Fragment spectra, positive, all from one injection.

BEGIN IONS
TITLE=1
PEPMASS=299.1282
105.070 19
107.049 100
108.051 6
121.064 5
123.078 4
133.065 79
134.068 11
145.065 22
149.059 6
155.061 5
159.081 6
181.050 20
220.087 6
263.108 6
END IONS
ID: [M+H]+ of C18H18O4, probably Enterolactone, O=C1OCC(Cc2cccc(O)c2)C1Cc1cccc(O)c1. Likely class: Furanoid lignans. Estimated probability 0.87. Eluted at 269 s.
Peaks:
181.050 = C9H9O4+
159.081 = C11H11O+
149.059 = C9H9O2+
145.065 = C10H9O+
133.065 = C9H9O+
121.064 = C8H9O+
107.049 = C7H7O+ (piece *Cc1cccc(O)c1)
105.070 = C8H9+
Possible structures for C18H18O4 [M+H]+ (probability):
Enterolactone, O=C1OCC(Cc2cccc(O)c2)C1Cc1cccc(O)c1, p=87%
not listed, p=13%

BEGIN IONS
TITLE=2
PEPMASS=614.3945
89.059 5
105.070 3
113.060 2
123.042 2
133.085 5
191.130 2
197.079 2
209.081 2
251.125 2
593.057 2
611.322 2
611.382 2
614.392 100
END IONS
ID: Best ion formula, uncertain: C38H52N3O4+. A better scan would help confirm this. Estimated probability 0.74. Eluted at 405 s.
Peaks:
614.392 = precursor
209.081 = C11H13O4+
197.079 = C8H11N3O3+•
191.130 = C12H17NO+•
123.042 = C5H5N3O+•
113.060 = C6H9O2+
105.070 = C8H9+

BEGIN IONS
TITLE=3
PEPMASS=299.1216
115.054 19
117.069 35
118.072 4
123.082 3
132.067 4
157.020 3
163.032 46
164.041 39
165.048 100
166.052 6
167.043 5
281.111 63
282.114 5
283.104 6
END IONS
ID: [M+H]+ of C17H18N2OS; best candidate, uncertain: Cc1ccc2nc(SCC(C)(O)c3ccccc3)[nH]c2c1. Likely class: Benzimidazoles. Estimated probability 0.64. Eluted at 238 s.
Peaks:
281.111 = C17H17N2S+ loss of H2O
165.048 = C8H9N2S+
164.041 = C8H8N2S+•
163.032 = C8H7N2S+
117.069 = C9H9+
115.054 = C9H7+
Possible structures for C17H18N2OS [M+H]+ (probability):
Cc1ccc2nc(SCC(C)(O)c3ccccc3)[nH]c2c1, p=64%
not listed, p=36%

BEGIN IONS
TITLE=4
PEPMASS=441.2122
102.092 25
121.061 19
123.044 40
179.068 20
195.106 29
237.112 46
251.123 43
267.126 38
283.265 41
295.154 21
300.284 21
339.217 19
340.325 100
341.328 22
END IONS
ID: Mass differences fit C6H10O4 to 295.154. Fragments with one fitting formula: 123.044 C7H7O2+. No confident formula. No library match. Eluted at 444 s.

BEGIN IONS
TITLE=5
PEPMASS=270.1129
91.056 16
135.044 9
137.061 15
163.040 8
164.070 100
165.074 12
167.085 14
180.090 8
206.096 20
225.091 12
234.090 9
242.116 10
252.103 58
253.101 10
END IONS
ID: Mass differences fit CH3NO to 225.091, CH2O2 + H2O to 206.096. No confident formula. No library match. Eluted at 224 s.

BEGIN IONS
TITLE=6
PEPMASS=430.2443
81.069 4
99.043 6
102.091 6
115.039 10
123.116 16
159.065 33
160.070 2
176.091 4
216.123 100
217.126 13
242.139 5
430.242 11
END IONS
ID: [M+H]+ of C21H35NO8, probably COC(=O)CCC(=O)OCCN1C(C)(C)CC(OC(=O)CCC(=O)OC)CC1(C)C. Estimated probability 0.78. Eluted at 208 s.
Peaks:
430.242 = precursor
242.139 = C12H20NO4+
216.123 = C10H18NO4+
159.065 = C7H11O4+ (piece *CCOC(=O)CCC(=O)OC)
123.116 = C9H15+
115.039 = C5H7O3+ (piece *C(=O)CCC(=O)OC)
102.091 = C5H12NO+
99.043 = C5H7O2+
Possible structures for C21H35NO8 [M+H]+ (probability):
COC(=O)CCC(=O)OCCN1C(C)(C)CC(OC(=O)CCC(=O)OC)CC1(C)C, p=78%
not listed, p=22%

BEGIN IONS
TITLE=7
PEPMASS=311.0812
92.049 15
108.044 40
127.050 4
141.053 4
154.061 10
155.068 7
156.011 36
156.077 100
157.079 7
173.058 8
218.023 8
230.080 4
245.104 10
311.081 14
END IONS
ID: [M+H]+ of C12H14N4O4S, probably Sulfadimethoxine, COc1cc(NS(=O)(=O)c2ccc(N)cc2)nc(OC)n1. Likely class: Benzene and substituted derivatives. Estimated probability 0.79. Eluted at 235 s.
Peaks:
311.081 = precursor
245.104 = C12H13N4O2+ loss of H2O2S
218.023 = C6H8N3O4S+ (piece *S(=O)(=O)Nc1cc(OC)nc(OC)n1)
156.077 = C6H10N3O2+ (piece *Nc1cc(OC)nc(OC)n1)
156.011 = C6H6NO2S+ (piece *S(=O)(=O)c1ccc(N)cc1)
154.061 = C6H8N3O2+ (piece *Nc1cc(OC)nc(OC)n1)
127.050 = C5H7N2O2+
108.044 = C6H6NO+
92.049 = C6H6N+ (piece *c1ccc(N)cc1)
Possible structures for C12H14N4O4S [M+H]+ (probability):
Sulfadimethoxine, COc1cc(NS(=O)(=O)c2ccc(N)cc2)nc(OC)n1, p=79%
sulphamoprine, COc1cc(OC)nc(NS(=O)(=O)c2ccc(N)cc2)n1, p=9%
Sulfadoxine, COc1ncnc(NS(=O)(=O)c2ccc(N)cc2)c1OC, p=5%
not listed, p=7%

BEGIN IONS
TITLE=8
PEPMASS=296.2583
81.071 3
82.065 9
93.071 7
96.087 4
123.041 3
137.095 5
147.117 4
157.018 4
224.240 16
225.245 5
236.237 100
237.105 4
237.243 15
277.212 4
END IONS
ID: Likely the lipid Cer 18:1;O2 (C18H35NO3, [M+H-H2O]+). Estimated probability 0.83. Eluted at 379 s.
Peaks:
236.237 = C16H30N+ loss of C2H4O2
137.095 = C9H13O+
93.071 = C7H9+
82.065 = C5H8N+

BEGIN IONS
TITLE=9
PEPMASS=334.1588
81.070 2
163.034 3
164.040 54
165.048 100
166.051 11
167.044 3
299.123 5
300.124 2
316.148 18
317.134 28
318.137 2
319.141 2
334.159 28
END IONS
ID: Mass differences fit H2O to 316.148. Ranked ion formulas (unconfirmed): C17H24N3O2S+ (53% of fragment height). Top candidate: [M+H]+ of C17H23N3O2S. Assuming C17H24N3O2S+: peaks explained: 316.148 C17H22N3OS+, 165.048 C8H9N2S+. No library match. Eluted at 221 s.

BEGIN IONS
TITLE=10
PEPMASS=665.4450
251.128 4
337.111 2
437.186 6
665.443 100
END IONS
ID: [M+H]+ of C39H57FN4O4; a weak lead is Paliperidone palmitate, CCCCCCCCCCCCCCCC(=O)OC1CCCn2c1nc(C)c(CCN1CCC(c3noc4cc(F)ccc34)CC1)c2=O or something close to it. Estimated probability 0.56. Eluted at 358 s.
Peaks:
665.443 = precursor
437.186 = C25H26FN2O4+
337.111 = C20H16FNO3+•
Possible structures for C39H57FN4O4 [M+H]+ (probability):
Paliperidone palmitate, CCCCCCCCCCCCCCCC(=O)OC1CCCn2c1nc(C)c(CCN1CCC(c3noc4cc(F)ccc34)CC1)c2=O, p=56%
not listed, p=44%

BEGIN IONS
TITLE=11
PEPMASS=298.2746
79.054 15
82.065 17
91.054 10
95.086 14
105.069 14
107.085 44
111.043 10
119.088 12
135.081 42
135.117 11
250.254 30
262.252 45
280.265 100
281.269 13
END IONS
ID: The ion is C18H36NO2+. A better scan would help confirm this. Eluted at 345 s.

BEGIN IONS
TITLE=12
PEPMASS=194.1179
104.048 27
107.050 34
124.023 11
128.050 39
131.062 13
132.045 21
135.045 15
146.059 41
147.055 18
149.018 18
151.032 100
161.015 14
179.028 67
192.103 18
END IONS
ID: Best ion formula, uncertain: C11H16NO2+. Some main peaks are unassigned, so the spectrum may be mixed. Eluted at 161 s.

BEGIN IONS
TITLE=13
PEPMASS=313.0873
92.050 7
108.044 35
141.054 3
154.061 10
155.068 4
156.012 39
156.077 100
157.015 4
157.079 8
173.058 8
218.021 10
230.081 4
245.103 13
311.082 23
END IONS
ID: Fragments with one fitting formula: 156.077 C6H10N3O2+, 154.061 C6H8N3O2+, 108.044 C6H6NO+, 92.050 C6H6N+. No confident formula. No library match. Eluted at 232 s.

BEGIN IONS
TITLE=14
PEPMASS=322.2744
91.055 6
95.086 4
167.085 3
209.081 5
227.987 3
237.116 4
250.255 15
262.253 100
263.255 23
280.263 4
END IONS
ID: Mass differences fit C2H4O2 to 262.253. Ranked ion formulas (unconfirmed): C20H36NO2+ (48% of fragment height). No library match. Eluted at 392 s.

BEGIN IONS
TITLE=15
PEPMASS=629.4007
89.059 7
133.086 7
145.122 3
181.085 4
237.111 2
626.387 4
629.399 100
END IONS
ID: Best ion formula, uncertain: C35H58NaO8+. A better scan would help confirm this. Eluted at 389 s.

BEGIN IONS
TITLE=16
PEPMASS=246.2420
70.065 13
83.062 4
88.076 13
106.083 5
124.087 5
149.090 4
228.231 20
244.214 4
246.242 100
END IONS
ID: Best ion formula, uncertain: C14H32NO2+. A better scan would help confirm this. Eluted at 274 s.

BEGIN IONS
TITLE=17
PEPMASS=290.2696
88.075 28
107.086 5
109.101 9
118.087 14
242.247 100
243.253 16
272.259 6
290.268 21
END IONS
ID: Best ion formula, uncertain: C16H36NO3+. Estimated probability 0.50. Eluted at 321 s.
Peaks:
290.268 = precursor
272.259 = C16H34NO2+ loss of H2O
242.247 = C15H32NO+ loss of CH4O2
118.087 = C5H12NO2+
109.101 = C8H13+
107.086 = C8H11+
88.075 = C4H10NO+
Possible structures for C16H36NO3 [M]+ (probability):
dodecyl-hydroxy-bis(2-hydroxyethyl)azanium, CCCCCCCCCCCC[N+](O)(CCO)CCO, p=43%
not listed, p=57%

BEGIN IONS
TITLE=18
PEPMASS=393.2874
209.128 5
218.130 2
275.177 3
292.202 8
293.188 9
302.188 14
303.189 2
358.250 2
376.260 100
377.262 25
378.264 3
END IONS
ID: [M+NH4]+ of C21H33N3O3; best candidate, uncertain: CC(C)(C)C(=O)Nc1cc(NC(=O)C(C)(C)C)cc(NC(=O)C(C)(C)C)c1. Likely class: Benzene and substituted derivatives. Estimated probability 0.67. Eluted at 332 s.
Peaks:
376.260 = C21H34N3O3+ loss of NH3
302.188 = C19H26O3+•
292.202 = C16H26N3O2+
209.128 = C11H17N2O2+
Possible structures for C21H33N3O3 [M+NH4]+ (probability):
CC(C)(C)C(=O)Nc1cc(NC(=O)C(C)(C)C)cc(NC(=O)C(C)(C)C)c1, p=67%
N-[3,5-bis(2-methylbutanoylamino)phenyl]-2-methylbutanamide, CCC(C)C(=O)Nc1cc(NC(=O)C(C)CC)cc(NC(=O)C(C)CC)c1, p=5%
not listed, p=28%

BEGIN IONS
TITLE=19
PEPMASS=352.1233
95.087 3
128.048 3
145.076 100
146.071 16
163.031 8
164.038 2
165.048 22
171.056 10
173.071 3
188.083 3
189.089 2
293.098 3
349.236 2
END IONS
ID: Fragments with one fitting formula: 146.071 C8H8N3+, 145.076 C9H9N2+. Ranked ion formulas (unconfirmed): C17H20ClFN3O2+ (87% of fragment height). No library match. Eluted at 222 s.

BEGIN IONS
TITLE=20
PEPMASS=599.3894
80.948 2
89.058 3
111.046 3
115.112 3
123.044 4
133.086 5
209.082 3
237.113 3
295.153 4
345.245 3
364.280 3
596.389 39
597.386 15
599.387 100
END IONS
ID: Fragments with one fitting formula: 133.086 C6H13O3+, 123.044 C7H7O2+. No confident formula. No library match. Eluted at 423 s.

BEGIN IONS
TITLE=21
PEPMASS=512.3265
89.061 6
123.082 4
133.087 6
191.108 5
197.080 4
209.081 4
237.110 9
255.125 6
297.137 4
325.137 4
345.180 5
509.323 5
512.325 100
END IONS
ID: Best ion formula, uncertain: C29H48NNaO3P+. A better scan would help confirm this. Eluted at 382 s.

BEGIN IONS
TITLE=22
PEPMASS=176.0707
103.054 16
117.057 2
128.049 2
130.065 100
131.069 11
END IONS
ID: [M+H]+ of C10H9NO2, probably Indole-3-acetic acid, O=C(O)Cc1c[nH]c2ccccc12. Likely class: Indoles and derivatives. Estimated probability 0.71. Eluted at 207 s.
Peaks:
130.065 = C9H8N+ indolylmethyl (quinolinium)
103.054 = C8H7+ loss of C2H3NO2
Possible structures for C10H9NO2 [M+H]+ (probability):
Indole-3-acetic acid, O=C(O)Cc1c[nH]c2ccccc12, p=71%
not listed, p=29%

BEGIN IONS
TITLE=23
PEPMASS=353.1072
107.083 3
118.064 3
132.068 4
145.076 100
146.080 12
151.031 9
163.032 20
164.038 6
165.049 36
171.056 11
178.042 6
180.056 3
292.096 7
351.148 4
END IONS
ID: Best ion formula, uncertain: C18H17N4O2S+. Estimated probability 0.73. Eluted at 239 s.
Peaks:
178.042 = C8H8N3S+
171.056 = C10H7N2O+
165.049 = C8H9N2S+
163.032 = C8H7N2S+
151.031 = C7H7N2S+
145.076 = C9H9N2+

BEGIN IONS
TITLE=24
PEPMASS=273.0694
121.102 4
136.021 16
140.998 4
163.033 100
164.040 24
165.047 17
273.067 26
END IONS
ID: Best ion formula, uncertain: C14H13N2O2S+. Estimated probability 0.59. Eluted at 200 s.
Peaks:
273.067 = precursor
164.040 = C8H8N2S+•
163.033 = C8H7N2S+
136.021 = C7H6NS+

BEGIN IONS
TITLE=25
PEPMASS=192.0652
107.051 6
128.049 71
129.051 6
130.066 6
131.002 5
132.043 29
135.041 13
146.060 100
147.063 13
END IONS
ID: [M+H]+ of C10H9NO3; best candidate, uncertain: (2-oxo-2,3-dihydro-1H-indol-3-yl)acetic acid, O=C(O)CC1C(O)=Nc2ccccc21. A better scan would help confirm this. Estimated probability 0.57. Eluted at 163 s.
Peaks:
146.060 = C9H8NO+ loss of CH2O2
128.049 = C9H6N+ loss of CH2O2 + H2O
Possible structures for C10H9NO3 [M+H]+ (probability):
(2-oxo-2,3-dihydro-1H-indol-3-yl)acetic acid, O=C(O)CC1C(O)=Nc2ccccc21, p=57%
3-(2-hydroxyacetyl)-1,3-dihydroindol-2-one, O=C(CO)C1C(=O)Nc2ccccc21, p=7%
not listed, p=36%

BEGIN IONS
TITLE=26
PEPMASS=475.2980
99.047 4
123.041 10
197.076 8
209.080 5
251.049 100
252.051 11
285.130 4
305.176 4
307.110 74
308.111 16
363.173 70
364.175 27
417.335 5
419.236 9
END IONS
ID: Likely formula C28H43O4P ([M+H]+, ion C28H44O4P+). Eluted at 484 s.

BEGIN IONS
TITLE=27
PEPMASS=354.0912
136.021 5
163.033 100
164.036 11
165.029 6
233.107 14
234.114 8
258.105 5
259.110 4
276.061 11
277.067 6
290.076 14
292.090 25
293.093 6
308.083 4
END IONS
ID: Best ion formula, uncertain: C18H16N3O3S+. Estimated probability 0.77. Eluted at 266 s.
Peaks:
292.090 = C17H14N3S+ loss of CH2O3
233.107 = C16H13N2+
165.029 = C7H5N2O3+
163.033 = C8H7N2S+
136.021 = C7H6NS+

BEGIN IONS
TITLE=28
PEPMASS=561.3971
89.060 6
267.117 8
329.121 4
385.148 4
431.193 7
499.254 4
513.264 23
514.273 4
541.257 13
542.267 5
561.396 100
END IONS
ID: Best ion formula, uncertain: C28H58NaO9+. A better scan would help confirm this. Eluted at 437 s.

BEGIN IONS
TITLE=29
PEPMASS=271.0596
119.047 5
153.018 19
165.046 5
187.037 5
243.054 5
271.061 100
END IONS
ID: Best ion formula, uncertain: C15H11O5+. Eluted at 268 s.

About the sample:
Sample origin: Ceratotherium simum simum
Mass spectrometer: maXis
Preparation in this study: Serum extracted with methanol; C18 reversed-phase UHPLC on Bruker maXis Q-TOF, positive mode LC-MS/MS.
Material: serum
Extract: methanol
Treatment: digested
Title: SD Zoo - Rhino serum - 2020
Repository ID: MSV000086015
